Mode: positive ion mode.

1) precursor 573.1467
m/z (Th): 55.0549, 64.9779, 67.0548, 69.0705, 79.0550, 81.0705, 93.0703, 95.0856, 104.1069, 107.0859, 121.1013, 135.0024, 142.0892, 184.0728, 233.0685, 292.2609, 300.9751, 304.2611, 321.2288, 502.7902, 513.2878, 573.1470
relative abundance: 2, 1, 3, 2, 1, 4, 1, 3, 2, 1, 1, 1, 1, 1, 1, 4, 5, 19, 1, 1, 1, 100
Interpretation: Fragments with one fitting formula: 104.1069 C5H14NO+, 95.0856 C7H11+, 93.0703 C7H9+, 81.0705 C6H9+, 79.0550 C6H7+, 69.0705 C5H9+, 67.0548 C5H7+, 55.0549 C4H7+. Formula: undetermined. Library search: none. tR 606 s. Energy setting: 40.

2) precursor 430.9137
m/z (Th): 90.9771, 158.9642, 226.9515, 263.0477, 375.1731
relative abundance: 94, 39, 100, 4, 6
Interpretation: Likely inorganic or metal-containing ion. Estimated probability 0.80. tR 606 s. Energy setting: 40.

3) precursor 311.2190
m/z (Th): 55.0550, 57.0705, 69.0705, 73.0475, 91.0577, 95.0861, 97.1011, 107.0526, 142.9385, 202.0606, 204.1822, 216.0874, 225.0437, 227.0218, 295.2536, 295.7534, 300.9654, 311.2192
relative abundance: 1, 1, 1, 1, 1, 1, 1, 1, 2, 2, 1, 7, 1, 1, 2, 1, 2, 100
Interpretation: Fragments with one fitting formula: 97.1011 C7H13+, 95.0861 C7H11+, 69.0705 C5H9+, 57.0705 C4H9+, 55.0550 C4H7+. Formula: undetermined. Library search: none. tR 606 s. Energy setting: 40.

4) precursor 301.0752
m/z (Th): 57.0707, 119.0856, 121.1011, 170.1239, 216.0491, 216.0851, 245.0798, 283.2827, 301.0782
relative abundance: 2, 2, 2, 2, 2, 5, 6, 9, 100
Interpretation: Fragments with one fitting formula: 121.1011 C9H13+, 119.0856 C9H11+, 57.0707 C4H9+. Formula: undetermined. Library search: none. The spectrum may be mixed. tR 606 s. Energy setting: 40.

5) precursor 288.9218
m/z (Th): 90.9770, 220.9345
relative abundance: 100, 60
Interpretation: Likely inorganic or metal-containing ion. Estimated probability 0.65. tR 606 s. Energy setting: 40.

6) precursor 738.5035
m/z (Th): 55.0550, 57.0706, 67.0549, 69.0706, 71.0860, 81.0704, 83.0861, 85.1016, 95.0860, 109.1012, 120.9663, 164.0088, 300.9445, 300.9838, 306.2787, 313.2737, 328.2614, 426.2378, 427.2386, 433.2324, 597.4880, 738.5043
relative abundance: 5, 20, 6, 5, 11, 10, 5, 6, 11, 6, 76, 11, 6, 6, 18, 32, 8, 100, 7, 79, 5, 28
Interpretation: C39H74NNaO8P+; most likely C39H74NO8P as [M+Na]+. No structure assigned. Estimated probability 0.77. tR 607 s. Energy setting: 40.
Chance of each structure for C39H74NO8P [M+Na]+: 30% LNAPE 16:0/N-18:2, CCCCCC=CCC=CCCCCCCCC(=O)NCCOP(=O)(O)OCC(O)COC(=O)CCCCCCCCCCCCCCC; 14% CCCCCC=CCC=CCCCCCCCC(=O)NCCOP(=O)(O)OCC(COCCCCCCCCCCC(C)C)OC(=O)CC; 4% CCCCCC=CCC=CCCCCCCCC(=O)NCCOP(=O)(O)OCC(COCCCCCCCCCCCCCC)OC(C)=O; 52% none of these

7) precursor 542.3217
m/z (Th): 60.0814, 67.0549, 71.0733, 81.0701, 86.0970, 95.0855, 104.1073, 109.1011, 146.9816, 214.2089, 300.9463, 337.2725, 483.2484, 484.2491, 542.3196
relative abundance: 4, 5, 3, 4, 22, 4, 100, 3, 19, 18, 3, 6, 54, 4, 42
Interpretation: Neutral losses: C3H9N to 483.2484. Assigned ions: 483.2484 C23H41NaO7P+, 337.2725 C19H38NaO3+, 146.9816 C2H5NaO4P+, 104.1073 C5H14NO+, 86.0970 C5H12N+, 67.0549 C5H7+. C26H50NNaO7P+; most likely C26H50NO7P as [M+Na]+. No structure assigned. Class: Glycerophospholipids. Estimated probability 0.96. tR 607 s. Energy setting: 40.

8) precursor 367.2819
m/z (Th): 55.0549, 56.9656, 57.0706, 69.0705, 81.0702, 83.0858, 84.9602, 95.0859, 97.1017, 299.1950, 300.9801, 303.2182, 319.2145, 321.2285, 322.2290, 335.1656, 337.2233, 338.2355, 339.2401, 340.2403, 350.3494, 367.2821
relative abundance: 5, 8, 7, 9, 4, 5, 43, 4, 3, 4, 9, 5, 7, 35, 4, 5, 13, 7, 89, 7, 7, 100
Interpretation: Fragments with one fitting formula: 83.0858 C6H11+, 69.0705 C5H9+, 57.0706 C4H9+, 55.0549 C4H7+. Formula: undetermined. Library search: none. The spectrum may be mixed. tR 607 s. Energy setting: 40.

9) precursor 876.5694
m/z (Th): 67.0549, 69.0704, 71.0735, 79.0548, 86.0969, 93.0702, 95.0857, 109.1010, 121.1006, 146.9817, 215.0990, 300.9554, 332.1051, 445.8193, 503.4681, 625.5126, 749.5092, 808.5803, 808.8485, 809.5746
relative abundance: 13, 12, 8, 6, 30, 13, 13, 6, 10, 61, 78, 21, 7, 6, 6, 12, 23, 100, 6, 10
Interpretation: Fragments with one fitting formula: 109.1010 C8H13+, 95.0857 C7H11+, 93.0702 C7H9+, 86.0969 C5H12N+, 79.0548 C6H7+, 69.0704 C5H9+, 67.0549 C5H7+. Commonly read as 86.0969 (leucine or isoleucine immonium), though other structures fit. Formula: undetermined. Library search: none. tR 608 s. Energy setting: 40.

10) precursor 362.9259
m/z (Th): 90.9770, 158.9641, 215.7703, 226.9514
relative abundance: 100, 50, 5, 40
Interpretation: Likely inorganic or metal-containing ion. Estimated probability 0.80. tR 608 s. Energy setting: 40.

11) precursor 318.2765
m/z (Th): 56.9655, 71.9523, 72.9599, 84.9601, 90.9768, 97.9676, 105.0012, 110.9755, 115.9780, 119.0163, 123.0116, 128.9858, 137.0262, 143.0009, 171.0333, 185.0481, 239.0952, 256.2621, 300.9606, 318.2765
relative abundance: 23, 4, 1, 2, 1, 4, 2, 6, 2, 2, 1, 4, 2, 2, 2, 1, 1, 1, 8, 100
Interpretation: The ion is C19H37NNaO+. Another ion of the same compound would help confirm this. tR 608 s. Energy setting: 40.

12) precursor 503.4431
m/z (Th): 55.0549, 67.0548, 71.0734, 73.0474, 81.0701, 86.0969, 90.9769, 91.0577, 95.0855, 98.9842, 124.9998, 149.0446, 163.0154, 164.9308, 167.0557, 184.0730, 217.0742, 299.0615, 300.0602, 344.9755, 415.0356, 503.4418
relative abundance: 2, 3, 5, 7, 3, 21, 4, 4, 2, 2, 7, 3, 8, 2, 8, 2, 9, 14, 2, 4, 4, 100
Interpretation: Fragments with one fitting formula: 95.0855 C7H11+, 86.0969 C5H12N+, 81.0701 C6H9+, 67.0548 C5H7+, 55.0549 C4H7+. Formula: undetermined. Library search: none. tR 608 s. Energy setting: 40.

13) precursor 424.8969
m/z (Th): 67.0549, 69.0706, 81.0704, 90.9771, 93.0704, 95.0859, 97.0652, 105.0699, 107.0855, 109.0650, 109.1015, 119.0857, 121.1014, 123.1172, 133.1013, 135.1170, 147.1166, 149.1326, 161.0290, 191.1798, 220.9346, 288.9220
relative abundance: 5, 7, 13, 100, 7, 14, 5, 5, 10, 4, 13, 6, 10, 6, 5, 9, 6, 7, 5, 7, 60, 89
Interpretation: Fragments with one fitting formula: 149.1326 C11H17+, 135.1170 C10H15+, 121.1014 C9H13+, 109.1015 C8H13+, 107.0855 C8H11+, 95.0859 C7H11+, 81.0704 C6H9+, 69.0706 C5H9+. Formula: undetermined. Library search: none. The spectrum may be mixed. tR 608 s. Energy setting: 40.

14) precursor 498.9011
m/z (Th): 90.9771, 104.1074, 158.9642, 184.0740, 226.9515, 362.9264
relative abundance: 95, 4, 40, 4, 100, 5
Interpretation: Reads as salt cluster ion (C7H3O10F6Na6+). Estimated probability 0.96. tR 608 s. Energy setting: 40.

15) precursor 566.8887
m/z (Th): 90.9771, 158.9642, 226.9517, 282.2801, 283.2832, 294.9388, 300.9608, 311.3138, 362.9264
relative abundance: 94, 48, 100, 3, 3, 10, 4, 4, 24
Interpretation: Likely inorganic or metal-containing ion. Estimated probability 0.80. tR 608 s. Energy setting: 40.

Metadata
Source: Triticum aestivum
Instrument: Thermo Q Exactive HF-X Orbitrap
Method: positive polarity, C18
Extract: 80% methanol
Material: grain
Strain: Zhengmai 7698
Sample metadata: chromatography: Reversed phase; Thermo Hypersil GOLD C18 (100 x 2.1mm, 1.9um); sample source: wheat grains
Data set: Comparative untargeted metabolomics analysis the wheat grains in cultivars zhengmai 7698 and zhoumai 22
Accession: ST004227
